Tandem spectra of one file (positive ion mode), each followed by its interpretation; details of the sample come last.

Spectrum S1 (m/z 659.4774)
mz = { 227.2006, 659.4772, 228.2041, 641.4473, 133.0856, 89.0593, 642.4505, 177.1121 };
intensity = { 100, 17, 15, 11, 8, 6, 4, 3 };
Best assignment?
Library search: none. Ranked ion formulas (unconfirmed): C34H67N4O6S+, score 0.49. By mass alone: 133.0856 C6H13O3+, 89.0593 C4H9O2+. RT = 6.2 min

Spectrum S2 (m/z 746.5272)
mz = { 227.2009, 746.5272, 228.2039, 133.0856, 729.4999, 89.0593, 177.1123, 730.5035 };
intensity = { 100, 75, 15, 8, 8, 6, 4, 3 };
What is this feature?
Likely CCCCCCCCCCCC(=O)OCCOCCOCCOCCOCCOCCOCCOCCOCCOCCOCCOCCO or a close isomer (C36H72O14, [M+NH4]+). Likely class: Fatty Acyls. RT = 6.2 min.
Possible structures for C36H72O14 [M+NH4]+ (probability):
CCCCCCCCCCCC(=O)OCCOCCOCCOCCOCCOCCOCCOCCOCCOCCOCCOCCO 72%
something else 28%

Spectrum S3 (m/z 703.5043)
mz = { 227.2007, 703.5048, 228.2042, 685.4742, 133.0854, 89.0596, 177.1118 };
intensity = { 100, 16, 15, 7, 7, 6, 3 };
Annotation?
Best ion formula, uncertain: C34H72NO13+. The selected precursor is its M+1 isotope peak. RT = 6.2 min

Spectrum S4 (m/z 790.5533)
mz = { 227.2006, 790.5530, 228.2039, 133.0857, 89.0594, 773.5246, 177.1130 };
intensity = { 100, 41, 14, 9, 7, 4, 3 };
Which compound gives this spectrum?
Fragment formulas: 227.2006 C14H27O2+, 133.0857 C6H13O3+. Likely CCCCCCCCCCCC(=O)OCCOCCOCCOCCOCCOCCOCCOCCOCCOCCOCCOCCOCCO or a close isomer (C38H76O15, [M+NH4]+). Likely class: Fatty Acyls. RT = 6.2 min.
Possible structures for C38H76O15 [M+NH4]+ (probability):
CCCCCCCCCCCC(=O)OCCOCCOCCOCCOCCOCCOCCOCCOCCOCCOCCOCCOCCO 74%
something else 26%

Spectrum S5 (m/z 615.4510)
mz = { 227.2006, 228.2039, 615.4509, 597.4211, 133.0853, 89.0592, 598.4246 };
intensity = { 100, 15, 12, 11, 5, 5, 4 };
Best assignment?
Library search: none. Formula: undetermined. By mass alone: 133.0853 C6H13O3+, 89.0592 C4H9O2+. RT = 6.2 min

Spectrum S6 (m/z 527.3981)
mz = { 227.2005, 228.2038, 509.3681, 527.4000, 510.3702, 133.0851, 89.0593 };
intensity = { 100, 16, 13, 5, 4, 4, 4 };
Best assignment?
Ion C26H56NO9+, likely [M+NH4]+ of C26H52O9; structure open. The selected precursor is its M+1 isotope peak. RT = 6.2 min

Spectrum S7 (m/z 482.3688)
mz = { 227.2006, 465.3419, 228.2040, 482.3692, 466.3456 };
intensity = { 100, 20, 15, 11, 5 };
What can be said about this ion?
Likely CCCCCCCCCCCC(=O)OCCOCCOCCOCCOCCOCCO or a close isomer (C24H48O8, [M+NH4]+). Likely class: Fatty Acyls. RT = 6.3 min.
Possible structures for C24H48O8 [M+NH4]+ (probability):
CCCCCCCCCCCC(=O)OCCOCCOCCOCCOCCOCCO 77%
something else 23%

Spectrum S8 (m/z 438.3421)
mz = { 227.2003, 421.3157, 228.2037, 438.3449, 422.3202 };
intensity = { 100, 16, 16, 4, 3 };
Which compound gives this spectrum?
Peaks explained: 421.3157 C22H45O7+, 227.2003 C14H27O2+. Likely CCCCCCCCCCCC(=O)OCCOCCOCCOCCOCCO or a close isomer (C22H44O7, [M+NH4]+). Likely class: Fatty Acyls. RT = 6.3 min.
Possible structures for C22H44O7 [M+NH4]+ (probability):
CCCCCCCCCCCC(=O)OCCOCCOCCOCCOCCO 75%
something else 25%

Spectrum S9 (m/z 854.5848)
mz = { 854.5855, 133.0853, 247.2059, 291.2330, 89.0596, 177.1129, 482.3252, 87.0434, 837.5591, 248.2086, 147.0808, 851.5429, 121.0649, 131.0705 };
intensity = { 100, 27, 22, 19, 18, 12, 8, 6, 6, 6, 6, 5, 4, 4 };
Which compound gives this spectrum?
Tentatively CCCCCCCCCc1ccc(OCCOCCOCCOCCOCCOCCOCCOCCOCCOCCOCCOCCOCCOCCO)cc1 or a related isomer (C43H80O15, [M+NH4]+). RT = 6.3 min.
Possible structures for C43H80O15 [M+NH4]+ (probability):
CCCCCCCCCc1ccc(OCCOCCOCCOCCOCCOCCOCCOCCOCCOCCOCCOCCOCCOCCO)cc1 41%
CCCCCCC(C)(C)c1ccc(OCCOCCOCCOCCOCCOCCOCCOCCOCCOCCOCCOCCOCCOCCO)cc1 19%
something else 40%

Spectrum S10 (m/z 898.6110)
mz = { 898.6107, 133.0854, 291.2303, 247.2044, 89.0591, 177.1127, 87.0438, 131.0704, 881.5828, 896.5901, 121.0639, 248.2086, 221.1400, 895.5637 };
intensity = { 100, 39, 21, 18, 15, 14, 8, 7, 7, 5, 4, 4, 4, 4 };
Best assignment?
Tentatively CCCCCCCCCc1ccc(OCCOCCOCCOCCOCCOCCOCCOCCOCCOCCOCCOCCOCCOCCOCCO)cc1 or a related isomer (C45H84O16, [M+NH4]+). RT = 6.3 min.
Possible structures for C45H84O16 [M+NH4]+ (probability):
CCCCCCCCCc1ccc(OCCOCCOCCOCCOCCOCCOCCOCCOCCOCCOCCOCCOCCOCCOCCO)cc1 39%
CCC(C)CCC(CC)c1ccc(OCCOCCOCCOCCOCCOCCOCCOCCOCCOCCOCCOCCOCCOCCOCCO)cc1 4%
something else 57%

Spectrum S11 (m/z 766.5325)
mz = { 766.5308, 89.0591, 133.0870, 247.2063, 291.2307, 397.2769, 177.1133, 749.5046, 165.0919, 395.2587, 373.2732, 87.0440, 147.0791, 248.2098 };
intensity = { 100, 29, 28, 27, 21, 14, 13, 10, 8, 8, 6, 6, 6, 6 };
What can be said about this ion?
Fragments: 291.2307 C19H31O2+, 89.0591 C4H9O2+. Best ion formula, uncertain: C39H76NO13+. RT = 6.3 min

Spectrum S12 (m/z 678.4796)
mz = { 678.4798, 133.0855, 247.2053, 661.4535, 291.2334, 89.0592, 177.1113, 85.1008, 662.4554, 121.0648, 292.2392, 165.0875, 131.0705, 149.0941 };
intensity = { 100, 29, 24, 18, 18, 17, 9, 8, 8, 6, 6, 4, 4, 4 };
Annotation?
Tentatively CCCCCCCCCc1ccc(OCCOCCOCCOCCOCCOCCOCCOCCOCCOCCO)cc1 or a related isomer (C35H64O11, [M+NH4]+). RT = 6.3 min.
Possible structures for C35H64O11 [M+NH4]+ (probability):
CCCCCCCCCc1ccc(OCCOCCOCCOCCOCCOCCOCCOCCOCCOCCO)cc1 27%
CCCCCCC(C)(C)c1ccc(OCCOCCOCCOCCOCCOCCOCCOCCOCCOCCO)cc1 16%
CC(C)CC(C)CC(C)c1ccc(OCCOCCOCCOCCOCCOCCOCCOCCOCCOCCO)cc1 4%
something else 53%

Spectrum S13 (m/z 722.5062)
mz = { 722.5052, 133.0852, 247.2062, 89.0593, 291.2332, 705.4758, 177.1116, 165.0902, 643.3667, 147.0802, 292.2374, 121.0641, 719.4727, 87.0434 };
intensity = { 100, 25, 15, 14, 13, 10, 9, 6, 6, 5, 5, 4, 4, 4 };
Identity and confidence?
Assigned ions: 705.4758 C37H69O12+, 177.1116 C8H17O4+, 133.0852 C6H13O3+, 89.0593 C4H9O2+. Tentatively CCCCCCCCCc1ccc(OCCOCCOCCOCCOCCOCCOCCOCCOCCOCCOCCO)cc1 (C37H68O12, [M+NH4]+). RT = 6.3 min.
Possible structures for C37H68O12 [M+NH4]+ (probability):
CCCCCCCCCc1ccc(OCCOCCOCCOCCOCCOCCOCCOCCOCCOCCOCCO)cc1 65%
something else 35%

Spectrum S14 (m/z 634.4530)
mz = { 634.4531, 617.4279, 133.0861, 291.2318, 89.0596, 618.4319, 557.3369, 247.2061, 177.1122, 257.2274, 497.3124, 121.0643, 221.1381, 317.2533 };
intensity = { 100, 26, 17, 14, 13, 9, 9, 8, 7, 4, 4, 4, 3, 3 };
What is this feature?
Composition C33H64NO10+; not identified further. Likely class: Phenol ethers. RT = 6.4 min

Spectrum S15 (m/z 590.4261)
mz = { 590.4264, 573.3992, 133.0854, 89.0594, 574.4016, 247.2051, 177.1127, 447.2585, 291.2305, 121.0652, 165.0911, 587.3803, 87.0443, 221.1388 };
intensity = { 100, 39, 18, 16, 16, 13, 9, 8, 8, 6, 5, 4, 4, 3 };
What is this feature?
Tentatively CCCCCCCCCc1ccc(OCCOCCOCCOCCOCCOCCOCCOCCO)cc1 or a related isomer (C31H56O9, [M+NH4]+). RT = 6.4 min.
Possible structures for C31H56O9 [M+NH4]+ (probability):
CCCCCCC(C)(C)c1ccc(OCCOCCOCCOCCOCCOCCOCCOCCO)cc1 19%
CCCCCCCCCc1ccc(OCCOCCOCCOCCOCCOCCOCCOCCO)cc1 18%
something else 63%

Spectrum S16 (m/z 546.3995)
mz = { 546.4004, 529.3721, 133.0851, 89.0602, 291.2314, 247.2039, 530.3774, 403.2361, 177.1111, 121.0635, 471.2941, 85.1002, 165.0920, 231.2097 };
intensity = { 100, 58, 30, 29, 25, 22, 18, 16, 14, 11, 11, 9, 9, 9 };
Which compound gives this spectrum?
Tentatively CCCCCCCCCc1ccc(OCCOCCOCCOCCOCCOCCOCCO)cc1 or a related isomer (C29H52O8, [M+NH4]+). RT = 6.4 min.
Possible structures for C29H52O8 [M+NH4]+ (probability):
CCCCCCC(C)(C)c1ccc(OCCOCCOCCOCCOCCOCCOCCO)cc1 21%
CCCCCCCCCc1ccc(OCCOCCOCCOCCOCCOCCOCCO)cc1 12%
something else 67%

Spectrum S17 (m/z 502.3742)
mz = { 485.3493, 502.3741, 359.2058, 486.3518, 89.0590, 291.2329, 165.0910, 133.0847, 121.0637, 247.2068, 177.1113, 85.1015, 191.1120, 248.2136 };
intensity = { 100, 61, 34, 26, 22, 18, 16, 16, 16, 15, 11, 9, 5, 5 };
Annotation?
Fragment formulas: 359.2058 C18H31O7+, 165.0910 C10H13O2+, 121.0637 C8H9O+. Ion C27H52NO7+, likely [M+NH4]+ of C27H48O7; structure open. RT = 6.4 min

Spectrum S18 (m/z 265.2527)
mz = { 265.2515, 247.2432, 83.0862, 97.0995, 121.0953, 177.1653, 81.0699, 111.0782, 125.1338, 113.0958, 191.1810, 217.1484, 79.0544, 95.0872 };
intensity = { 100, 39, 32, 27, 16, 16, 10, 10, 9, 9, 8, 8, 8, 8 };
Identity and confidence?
Composition C18H33O+; not identified further. RT = 6.4 min

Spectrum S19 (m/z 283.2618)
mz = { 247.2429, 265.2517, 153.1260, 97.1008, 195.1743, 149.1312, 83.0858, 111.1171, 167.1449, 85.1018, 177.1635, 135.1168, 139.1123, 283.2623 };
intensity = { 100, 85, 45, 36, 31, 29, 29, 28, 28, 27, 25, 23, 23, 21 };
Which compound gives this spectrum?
Assigned ions: 265.2517 C18H33O+, 195.1743 C13H23O+, 149.1312 C11H17+, 97.1008 C7H13+. Composition C18H35O2+; not identified further. RT = 6.5 min

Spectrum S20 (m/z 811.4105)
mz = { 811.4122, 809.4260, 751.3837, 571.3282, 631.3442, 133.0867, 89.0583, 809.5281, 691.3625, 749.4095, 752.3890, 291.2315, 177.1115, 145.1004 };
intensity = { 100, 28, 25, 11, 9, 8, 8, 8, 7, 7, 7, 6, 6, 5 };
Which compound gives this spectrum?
Best ion formula, uncertain: C41H63O16+. A better scan would help confirm this. RT = 6.5 min

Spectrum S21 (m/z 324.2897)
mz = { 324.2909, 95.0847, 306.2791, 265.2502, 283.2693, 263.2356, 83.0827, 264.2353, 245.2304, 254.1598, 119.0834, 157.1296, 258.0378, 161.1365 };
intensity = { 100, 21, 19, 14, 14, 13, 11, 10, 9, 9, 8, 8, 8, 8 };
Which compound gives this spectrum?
Composition C20H38NO2+; not identified further. RT = 6.5 min

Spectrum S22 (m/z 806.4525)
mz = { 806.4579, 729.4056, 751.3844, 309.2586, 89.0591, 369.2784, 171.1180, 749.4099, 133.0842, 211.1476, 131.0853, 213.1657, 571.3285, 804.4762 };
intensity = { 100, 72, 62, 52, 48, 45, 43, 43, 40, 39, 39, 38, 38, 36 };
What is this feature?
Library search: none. Formula: undetermined. By mass alone: 131.0853 C10H11+, 89.0591 C4H9O2+. RT = 6.5 min

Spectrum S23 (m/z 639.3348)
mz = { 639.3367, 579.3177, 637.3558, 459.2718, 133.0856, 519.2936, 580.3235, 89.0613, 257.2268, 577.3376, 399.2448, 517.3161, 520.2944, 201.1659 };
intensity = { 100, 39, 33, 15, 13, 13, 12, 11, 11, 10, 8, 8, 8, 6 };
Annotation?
Fragments: 459.2718 C25H40NaO6+, 133.0856 C6H13O3+. Best ion formula, uncertain: C31H52NaO12+. RT = 6.5 min

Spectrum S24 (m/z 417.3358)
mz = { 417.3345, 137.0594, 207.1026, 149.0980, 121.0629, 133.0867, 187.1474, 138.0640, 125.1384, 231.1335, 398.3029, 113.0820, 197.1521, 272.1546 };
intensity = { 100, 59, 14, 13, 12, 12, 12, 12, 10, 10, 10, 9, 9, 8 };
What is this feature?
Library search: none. Formula: undetermined. By mass alone: 113.0820 C4H9N4+. RT = 6.5 min

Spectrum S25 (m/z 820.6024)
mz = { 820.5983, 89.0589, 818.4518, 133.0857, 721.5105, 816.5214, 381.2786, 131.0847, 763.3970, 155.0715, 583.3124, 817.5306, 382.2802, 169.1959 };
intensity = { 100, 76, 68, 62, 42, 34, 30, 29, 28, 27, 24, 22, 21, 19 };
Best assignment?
Best ion formula, uncertain: C40H86NO15+. A better scan would help confirm this. RT = 6.5 min

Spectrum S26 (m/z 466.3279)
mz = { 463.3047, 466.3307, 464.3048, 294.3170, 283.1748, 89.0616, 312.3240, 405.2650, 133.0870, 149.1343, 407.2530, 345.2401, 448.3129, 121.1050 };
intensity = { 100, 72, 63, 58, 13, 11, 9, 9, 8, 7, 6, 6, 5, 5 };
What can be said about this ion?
Composition C23H49NO6P+; not identified further. A better scan would help confirm this. RT = 6.5 min

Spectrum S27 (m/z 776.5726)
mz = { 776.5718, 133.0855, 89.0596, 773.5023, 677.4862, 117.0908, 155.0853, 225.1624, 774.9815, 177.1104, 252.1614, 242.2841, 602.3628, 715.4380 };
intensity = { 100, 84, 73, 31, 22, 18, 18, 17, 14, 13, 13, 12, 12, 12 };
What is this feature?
Ion C38H82NO14+, likely [M+NH4]+ of C38H78O14; structure open. RT = 6.5 min.
Possible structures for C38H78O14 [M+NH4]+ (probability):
CCCCCCCCCCCCOCCOCCOCCOCCOCCOCCOCCOCCOCCOCCOCCOCCOCCO 31%
something else 69%

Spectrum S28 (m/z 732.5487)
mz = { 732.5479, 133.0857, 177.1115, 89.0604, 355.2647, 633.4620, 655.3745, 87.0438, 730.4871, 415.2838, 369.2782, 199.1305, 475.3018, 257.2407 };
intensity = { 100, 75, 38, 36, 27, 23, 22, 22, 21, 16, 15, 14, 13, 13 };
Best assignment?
Tentatively CCCCCCCCCCCCOCCOCCOCCOCCOCCOCCOCCOCCOCCOCCOCCOCCO or a related isomer (C36H74O13, [M+NH4]+). A better scan would help confirm this. RT = 6.5 min.
Possible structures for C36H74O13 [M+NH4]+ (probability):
CCCCCCCCCCCCOCCOCCOCCOCCOCCOCCOCCOCCOCCOCCOCCOCCO 35%
CCCCCCOCCOCCOCCOCCOCCOCCOCCOCCOCCOCCOCCOCCOCCCCCC 4%
CCCCCCCOCCOCCOCCOCCOCCOCCOCCOCCOCCOCCOCCOCCOCCCCC 3%
something else 58%

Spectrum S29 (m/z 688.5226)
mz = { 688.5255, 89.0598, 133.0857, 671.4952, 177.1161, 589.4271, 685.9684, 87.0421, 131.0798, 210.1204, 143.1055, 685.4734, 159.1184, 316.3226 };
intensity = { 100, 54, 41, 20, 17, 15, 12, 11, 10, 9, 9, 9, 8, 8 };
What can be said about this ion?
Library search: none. Formula: undetermined. Precursor loses NH3 to 671.4952. By mass alone: 133.0857 C6H13O3+, 89.0598 C4H9O2+. RT = 6.5 min

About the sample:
Sample origin: Homo sapiens
Instrument: maXis
Study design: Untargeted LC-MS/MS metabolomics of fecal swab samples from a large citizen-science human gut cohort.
Material: feces
Extract: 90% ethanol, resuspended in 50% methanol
Title: AmericanGut3K dataset
Keywords: Fecal
Accession: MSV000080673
